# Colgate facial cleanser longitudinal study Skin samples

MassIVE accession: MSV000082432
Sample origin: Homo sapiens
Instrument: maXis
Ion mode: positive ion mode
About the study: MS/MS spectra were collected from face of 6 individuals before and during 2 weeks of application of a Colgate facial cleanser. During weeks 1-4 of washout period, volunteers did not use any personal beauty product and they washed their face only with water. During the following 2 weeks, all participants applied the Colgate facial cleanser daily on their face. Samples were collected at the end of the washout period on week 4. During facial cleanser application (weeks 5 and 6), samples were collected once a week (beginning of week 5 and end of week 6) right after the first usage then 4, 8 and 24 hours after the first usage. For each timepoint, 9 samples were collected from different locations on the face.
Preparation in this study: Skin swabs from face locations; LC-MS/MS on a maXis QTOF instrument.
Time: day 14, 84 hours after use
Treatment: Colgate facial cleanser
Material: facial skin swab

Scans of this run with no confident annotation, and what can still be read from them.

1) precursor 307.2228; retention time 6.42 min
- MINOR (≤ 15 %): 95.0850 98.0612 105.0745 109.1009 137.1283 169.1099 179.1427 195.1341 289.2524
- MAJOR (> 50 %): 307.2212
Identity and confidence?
Low-mass fragments fit 109.1009 C8H13+, 98.0612 C5H8NO+. No confident formula. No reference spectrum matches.

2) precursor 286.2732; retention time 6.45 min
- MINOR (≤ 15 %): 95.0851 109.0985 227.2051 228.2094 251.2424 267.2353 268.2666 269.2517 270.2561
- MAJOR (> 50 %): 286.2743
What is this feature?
Composition C17H36NO2+; not identified further.

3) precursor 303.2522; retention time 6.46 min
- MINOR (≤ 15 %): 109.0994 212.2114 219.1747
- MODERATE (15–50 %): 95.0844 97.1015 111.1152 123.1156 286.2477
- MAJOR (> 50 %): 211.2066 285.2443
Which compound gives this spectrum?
Tentatively the lipid MG 14:0 (C17H34O4, [M+H]+). This scan alone may not settle the call.

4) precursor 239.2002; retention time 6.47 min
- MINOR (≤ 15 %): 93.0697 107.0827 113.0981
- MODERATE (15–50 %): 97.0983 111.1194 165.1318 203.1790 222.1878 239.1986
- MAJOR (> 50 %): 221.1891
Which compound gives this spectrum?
Neutral losses: H2O to 221.1891, 2 H2O to 203.1790. Main product ions: 221.1891 C15H25O+, 203.1790 C15H23+. Likely formula C15H26O2 ([M+H]+, ion C15H27O2+).

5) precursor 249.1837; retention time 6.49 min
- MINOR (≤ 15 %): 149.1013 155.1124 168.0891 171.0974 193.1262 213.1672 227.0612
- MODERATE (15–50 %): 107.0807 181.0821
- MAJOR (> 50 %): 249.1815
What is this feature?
Best ion formula, uncertain: C14H26NaO2+. Another ion of the same compound would help confirm this.

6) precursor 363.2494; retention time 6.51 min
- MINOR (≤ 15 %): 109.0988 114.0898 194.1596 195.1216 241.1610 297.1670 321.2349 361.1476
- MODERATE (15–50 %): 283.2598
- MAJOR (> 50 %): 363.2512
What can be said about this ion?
Best ion formula, uncertain: C22H35O4+. This scan alone may not settle the call.

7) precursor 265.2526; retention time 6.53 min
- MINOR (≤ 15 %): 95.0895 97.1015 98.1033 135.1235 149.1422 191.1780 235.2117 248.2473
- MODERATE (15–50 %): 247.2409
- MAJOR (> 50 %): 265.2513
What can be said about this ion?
Assigned ions: 247.2409 C18H31+, 191.1780 C14H23+, 97.1015 C7H13+. Composition C18H33O+; not identified further.

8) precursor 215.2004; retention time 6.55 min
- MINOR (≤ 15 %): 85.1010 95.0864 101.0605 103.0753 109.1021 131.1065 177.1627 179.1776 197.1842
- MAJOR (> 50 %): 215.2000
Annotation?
Low-mass fragments fit 101.0605 C5H9O2+, 85.1010 C6H13+. No confident formula. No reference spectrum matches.

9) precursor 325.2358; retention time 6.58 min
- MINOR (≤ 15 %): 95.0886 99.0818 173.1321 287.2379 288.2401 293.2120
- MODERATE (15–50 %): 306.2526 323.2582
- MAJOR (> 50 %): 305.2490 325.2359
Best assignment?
Neutral losses: CH4O to 293.2120. Fragment formulas: 173.1321 C13H17+, 99.0818 C6H11O+. Best ion formula, uncertain: C19H33O4+.

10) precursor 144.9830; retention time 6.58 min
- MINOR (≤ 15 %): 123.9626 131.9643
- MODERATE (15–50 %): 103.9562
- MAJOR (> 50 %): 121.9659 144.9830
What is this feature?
Best ion formula, uncertain: C5H2N2NaS+. This scan alone may not settle the call. Much of the strong signal is not assigned to this ion.

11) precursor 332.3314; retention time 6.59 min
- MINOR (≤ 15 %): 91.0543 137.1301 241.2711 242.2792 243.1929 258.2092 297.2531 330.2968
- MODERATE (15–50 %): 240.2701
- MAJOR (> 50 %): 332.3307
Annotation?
Assigned ions: 240.2701 C16H34N+, 91.0543 C7H7+. [M]+ of C23H42N; a weak lead is Benzyl-dimethyl-tetradecylammonium, CCCCCCCCCCCCCC[N+](C)(C)Cc1ccccc1 or something close to it.
Candidates, with the chance of each: 0.61 Benzyl-dimethyl-tetradecylammonium, CCCCCCCCCCCCCC[N+](C)(C)Cc1ccccc1 as [M]+ | 0.04 N-benzylhexadecan-1-amine, CCCCCCCCCCCCCCCCNCc1ccccc1 as [M+H]+ | 0.35 none of these

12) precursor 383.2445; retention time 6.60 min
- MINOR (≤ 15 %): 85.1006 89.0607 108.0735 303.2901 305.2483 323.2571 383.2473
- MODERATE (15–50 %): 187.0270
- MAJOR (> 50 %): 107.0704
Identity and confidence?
Neutral losses: SO3 to 303.2901. Fragments: 187.0270 C4H11O6S+, 107.0704 C4H11O3+. [M+H]+ of C18H38O6S; probably 2-(2-tetradecoxyethoxy)ethyl hydrogen sulfate, CCCCCCCCCCCCCCOCCOCCOS(=O)(=O)O or a near isomer.
Candidates for C18H38O6S [M+H]+, with the chance of each: 0.74 2-(2-tetradecoxyethoxy)ethyl hydrogen sulfate, CCCCCCCCCCCCCCOCCOCCOS(=O)(=O)O | 0.26 none of these

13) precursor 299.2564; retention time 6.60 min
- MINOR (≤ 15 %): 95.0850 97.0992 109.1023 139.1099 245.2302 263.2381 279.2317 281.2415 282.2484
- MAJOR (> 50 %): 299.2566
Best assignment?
Peaks explained: 263.2381 C18H31O+, 109.1023 C8H13+, 95.0850 C7H11+. Composition C18H35O3+; not identified further.

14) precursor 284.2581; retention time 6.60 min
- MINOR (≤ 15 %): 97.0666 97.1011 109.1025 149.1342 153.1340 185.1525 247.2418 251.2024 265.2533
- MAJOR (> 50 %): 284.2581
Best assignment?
Assigned ions: 185.1525 C11H21O2+, 109.1025 C8H13+, 97.1011 C7H13+. Best ion formula, uncertain: C17H34NO2+.

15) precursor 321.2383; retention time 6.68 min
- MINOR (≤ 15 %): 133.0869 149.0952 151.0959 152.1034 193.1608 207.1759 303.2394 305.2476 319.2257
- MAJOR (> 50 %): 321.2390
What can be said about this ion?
Best ion formula, uncertain: C18H34NaO3+. Another ion of the same compound would help confirm this.

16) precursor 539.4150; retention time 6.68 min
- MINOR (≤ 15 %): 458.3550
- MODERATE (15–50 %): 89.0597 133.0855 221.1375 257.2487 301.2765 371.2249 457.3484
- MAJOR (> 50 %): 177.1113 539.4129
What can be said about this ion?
[M+H]+ of C28H58O9; a weak lead is Octaethylene glycol monododecyl ether, CCCCCCCCCCCCOCCOCCOCCOCCOCCOCCOCCOCCO or something close to it. This scan alone may not settle the call.
Candidates for C28H58O9 [M+H]+, with the chance of each: 0.60 Octaethylene glycol monododecyl ether, CCCCCCCCCCCCOCCOCCOCCOCCOCCOCCOCCOCCO | 0.40 none of these

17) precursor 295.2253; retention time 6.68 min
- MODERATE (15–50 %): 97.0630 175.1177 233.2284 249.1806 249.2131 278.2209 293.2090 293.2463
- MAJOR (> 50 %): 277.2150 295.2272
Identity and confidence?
Neutral losses: H2O to 277.2150. Best ion formula, uncertain: C18H31O3+.

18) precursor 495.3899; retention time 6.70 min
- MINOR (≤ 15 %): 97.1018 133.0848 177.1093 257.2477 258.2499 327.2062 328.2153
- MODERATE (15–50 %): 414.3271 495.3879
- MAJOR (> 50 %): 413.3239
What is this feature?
Best ion formula, uncertain: C26H55O8+. May be an in-source fragment.

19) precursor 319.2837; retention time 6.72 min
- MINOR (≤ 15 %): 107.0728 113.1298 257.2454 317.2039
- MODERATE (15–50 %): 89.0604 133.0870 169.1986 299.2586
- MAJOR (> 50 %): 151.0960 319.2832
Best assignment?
Likely formula C18H38O4 ([M+H]+, ion C18H39O4+). This scan alone may not settle the call.

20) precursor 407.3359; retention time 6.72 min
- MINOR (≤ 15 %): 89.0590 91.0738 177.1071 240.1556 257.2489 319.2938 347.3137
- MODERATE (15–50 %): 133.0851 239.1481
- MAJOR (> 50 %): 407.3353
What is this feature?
Neutral losses: C2H4O2 to 347.3137. Fragment formulas: 347.3137 C20H43O4+, 257.2489 C16H33O2+, 239.1481 C10H23O6+. [M+H]+ of C22H46O6; a weak lead is Laureth-5, CCCCCCCCCCCCOCCOCCOCCOCCOCCO or something close to it.
Candidates for C22H46O6 [M+H]+, with the chance of each: 0.43 Laureth-5, CCCCCCCCCCCCOCCOCCOCCOCCOCCO | 0.04 CCCCCCCCC(C)CCOCCOCCOCCOCCOCCO | 0.03 CCCCCCCCCC(C)COCCOCCOCCOCCOCCO | 0.03 CCCCCCCC(CCCC)OCCOCCOCCOCCOCCO | 0.47 none of these

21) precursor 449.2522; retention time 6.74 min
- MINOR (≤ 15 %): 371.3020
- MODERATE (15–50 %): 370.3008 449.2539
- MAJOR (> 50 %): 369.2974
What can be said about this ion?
Neutral losses: SO3 to 369.2974. [M+Na]+ of C20H42O7S; probably 2-[2-(2-tetradecoxyethoxy)ethoxy]ethyl hydrogen sulfate, CCCCCCCCCCCCCCOCCOCCOCCOS(=O)(=O)O or a near isomer.
Candidates for C20H42O7S [M+Na]+, with the chance of each: 0.79 2-[2-(2-tetradecoxyethoxy)ethoxy]ethyl hydrogen sulfate, CCCCCCCCCCCCCCOCCOCCOCCOS(=O)(=O)O | 0.21 none of these

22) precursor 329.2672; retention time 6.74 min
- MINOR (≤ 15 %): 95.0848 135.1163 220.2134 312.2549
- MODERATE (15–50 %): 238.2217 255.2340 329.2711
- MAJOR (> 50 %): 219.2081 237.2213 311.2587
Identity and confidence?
Neutral losses: H2O to 311.2587. Likely formula C19H36O4 ([M+H]+, ion C19H37O4+). This scan alone may not settle the call.

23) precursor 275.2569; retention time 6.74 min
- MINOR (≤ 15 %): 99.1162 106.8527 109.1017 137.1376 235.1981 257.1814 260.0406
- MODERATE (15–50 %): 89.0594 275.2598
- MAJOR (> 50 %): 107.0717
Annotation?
Composition C16H35O3+; not identified further. This scan alone may not settle the call.

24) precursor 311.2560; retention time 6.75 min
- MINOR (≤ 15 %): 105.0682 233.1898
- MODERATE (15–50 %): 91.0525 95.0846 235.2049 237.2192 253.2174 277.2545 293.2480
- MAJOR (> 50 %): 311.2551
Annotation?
No confident formula. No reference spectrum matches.

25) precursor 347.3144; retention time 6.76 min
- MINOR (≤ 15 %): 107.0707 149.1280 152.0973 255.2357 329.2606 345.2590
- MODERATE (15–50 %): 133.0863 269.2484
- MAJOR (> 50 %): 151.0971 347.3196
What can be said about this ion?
Low-mass fragments fit 107.0707 C4H11O3+. Candidate ion formulas, none certain: C20H43O4+, score 0.29. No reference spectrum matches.

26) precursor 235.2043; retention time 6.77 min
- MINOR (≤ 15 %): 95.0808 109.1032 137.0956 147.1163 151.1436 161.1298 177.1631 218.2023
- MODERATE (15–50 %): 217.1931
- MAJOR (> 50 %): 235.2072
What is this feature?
Neutral losses: H2O to 217.1931. Peaks explained: 177.1631 C13H21+, 147.1163 C11H15+. Composition C16H27O+; not identified further.

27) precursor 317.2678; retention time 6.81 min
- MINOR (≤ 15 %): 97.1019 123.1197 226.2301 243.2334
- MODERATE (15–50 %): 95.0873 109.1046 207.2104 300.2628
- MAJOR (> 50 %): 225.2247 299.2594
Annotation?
Neutral losses: H2O to 299.2594. Fragment formulas: 299.2594 C18H35O3+, 207.2104 C15H27+. Probably MG 15:0, C18H36O4, as [M+H]+. Much of the strong signal is not assigned to this ion.

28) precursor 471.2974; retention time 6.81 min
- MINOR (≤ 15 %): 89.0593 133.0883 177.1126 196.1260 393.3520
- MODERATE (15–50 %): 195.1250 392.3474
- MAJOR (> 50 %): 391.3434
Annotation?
Neutral losses: SO3 to 391.3434. Best ion formula, uncertain: C22H47O8S+. Another ion of the same compound would help confirm this.

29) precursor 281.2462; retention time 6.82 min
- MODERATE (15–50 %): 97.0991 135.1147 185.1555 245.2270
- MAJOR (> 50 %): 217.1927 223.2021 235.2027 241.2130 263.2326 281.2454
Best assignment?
Neutral losses: 2 H2O to 245.2270. Best ion formula, uncertain: C18H33O2+. Much of the strong signal is not assigned to this ion.

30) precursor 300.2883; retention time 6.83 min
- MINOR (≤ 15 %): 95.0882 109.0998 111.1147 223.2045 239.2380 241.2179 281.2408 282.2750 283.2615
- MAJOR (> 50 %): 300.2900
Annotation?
Neutral losses: NH3 to 283.2615. Fragments: 283.2615 C18H35O2+, 241.2179 C15H29O2+, 223.2045 C15H27O+. Composition C18H38NO2+; not identified further.

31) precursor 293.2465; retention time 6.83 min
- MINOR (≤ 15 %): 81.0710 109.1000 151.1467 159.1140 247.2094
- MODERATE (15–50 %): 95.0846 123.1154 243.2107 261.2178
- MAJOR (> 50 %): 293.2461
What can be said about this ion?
Fragments: 243.2107 C18H27+, 109.1000 C8H13+, 95.0846 C7H11+, 81.0710 C6H9+. Composition C19H33O2+; not identified further.

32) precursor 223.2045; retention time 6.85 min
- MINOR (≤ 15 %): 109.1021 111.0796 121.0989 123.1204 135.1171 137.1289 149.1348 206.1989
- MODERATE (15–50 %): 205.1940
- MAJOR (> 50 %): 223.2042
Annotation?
Neutral losses: H2O to 205.1940. Composition C15H27O+; not identified further. This scan alone may not settle the call.
Candidates for C15H26O [M+H]+, with the chance of each: 0.19 Bisabolol, CC(C)=CCCC(C)(O)C1CC=C(C)CC1 | 0.03 1,10-Di-epcubenol, CC1=CC2C(C(C)C)CCC(C)C2(O)CC1 | 0.78 none of these

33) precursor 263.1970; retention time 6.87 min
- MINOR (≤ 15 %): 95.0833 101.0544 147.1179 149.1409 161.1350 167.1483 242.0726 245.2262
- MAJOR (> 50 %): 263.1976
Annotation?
Composition C15H28NaO2+; not identified further. Another ion of the same compound would help confirm this.

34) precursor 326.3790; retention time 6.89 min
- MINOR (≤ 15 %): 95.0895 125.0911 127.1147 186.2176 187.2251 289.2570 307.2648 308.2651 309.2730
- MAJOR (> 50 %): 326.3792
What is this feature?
Composition C22H48N+; not identified further. This scan alone may not settle the call.
